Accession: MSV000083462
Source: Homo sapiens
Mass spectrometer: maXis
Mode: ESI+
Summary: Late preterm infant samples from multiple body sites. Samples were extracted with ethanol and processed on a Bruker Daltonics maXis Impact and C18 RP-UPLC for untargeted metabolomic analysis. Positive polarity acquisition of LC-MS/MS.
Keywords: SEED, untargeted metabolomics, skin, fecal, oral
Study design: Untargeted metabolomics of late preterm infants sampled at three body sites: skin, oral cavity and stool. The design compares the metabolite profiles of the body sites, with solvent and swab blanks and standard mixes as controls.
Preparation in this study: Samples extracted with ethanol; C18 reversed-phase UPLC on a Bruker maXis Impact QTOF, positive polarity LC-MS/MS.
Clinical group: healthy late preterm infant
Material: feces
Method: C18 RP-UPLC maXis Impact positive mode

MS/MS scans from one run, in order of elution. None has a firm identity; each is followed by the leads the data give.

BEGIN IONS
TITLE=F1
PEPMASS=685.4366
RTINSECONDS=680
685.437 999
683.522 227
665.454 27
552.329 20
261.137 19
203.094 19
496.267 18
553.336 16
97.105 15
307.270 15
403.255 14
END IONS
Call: The ion is C42H63NaO4P+. Another ion of the same compound would help confirm this.

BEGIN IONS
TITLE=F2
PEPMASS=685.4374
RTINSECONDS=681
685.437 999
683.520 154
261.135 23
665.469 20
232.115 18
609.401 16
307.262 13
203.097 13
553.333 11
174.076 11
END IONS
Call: Tentative composition C42H63NaO4P+. Another ion of the same compound would help confirm this.

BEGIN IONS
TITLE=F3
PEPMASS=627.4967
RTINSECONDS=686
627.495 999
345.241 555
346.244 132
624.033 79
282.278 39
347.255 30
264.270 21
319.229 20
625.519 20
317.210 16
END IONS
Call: Likely formula C38H68O5 ([M+Na]+, ion C38H68NaO5+). Estimated probability 0.75.
Fragment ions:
m/z 345.241 C20H34NaO3+
m/z 627.495 C38H68NaO5+ precursor

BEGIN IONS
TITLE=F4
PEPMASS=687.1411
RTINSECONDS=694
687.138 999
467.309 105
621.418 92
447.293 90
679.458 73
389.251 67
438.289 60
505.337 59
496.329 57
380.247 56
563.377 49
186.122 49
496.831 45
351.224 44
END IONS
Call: Not annotated.

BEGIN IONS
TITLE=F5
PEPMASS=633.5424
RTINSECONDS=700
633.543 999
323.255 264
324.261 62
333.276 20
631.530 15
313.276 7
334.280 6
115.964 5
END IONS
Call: Tentative composition C40H73O5+. A better scan would help confirm this.

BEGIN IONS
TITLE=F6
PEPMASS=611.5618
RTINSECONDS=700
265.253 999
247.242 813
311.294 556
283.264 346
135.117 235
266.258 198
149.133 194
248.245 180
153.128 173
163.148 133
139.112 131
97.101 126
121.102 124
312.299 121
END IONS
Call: Tentative composition C38H75O5+. Estimated probability 0.58.
Fragment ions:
m/z 97.101 C7H13+
m/z 121.102 C9H13+
m/z 135.117 C10H15+
m/z 139.112 C9H15O+
m/z 149.133 C11H17+
m/z 153.128 C10H17O+
m/z 247.242 C18H31+
m/z 265.253 C18H33O+
m/z 283.264 C18H35O2+
m/z 311.294 C20H39O2+

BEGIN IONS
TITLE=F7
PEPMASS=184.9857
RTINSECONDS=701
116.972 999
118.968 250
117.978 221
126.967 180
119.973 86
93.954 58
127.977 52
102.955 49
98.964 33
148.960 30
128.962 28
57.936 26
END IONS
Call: Reads as inorganic or metal-containing ion. Estimated probability 0.80.

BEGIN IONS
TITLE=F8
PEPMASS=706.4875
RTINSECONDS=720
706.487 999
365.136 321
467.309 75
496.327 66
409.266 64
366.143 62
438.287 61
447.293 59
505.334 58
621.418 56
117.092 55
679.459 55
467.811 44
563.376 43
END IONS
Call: Low-mass fragments fit 117.092 C6H13O2+.

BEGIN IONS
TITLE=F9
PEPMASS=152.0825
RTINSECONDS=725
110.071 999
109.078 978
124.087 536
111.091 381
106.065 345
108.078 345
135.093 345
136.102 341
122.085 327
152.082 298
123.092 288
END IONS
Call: The ion is C7H10N3O+. A better scan would help confirm this.
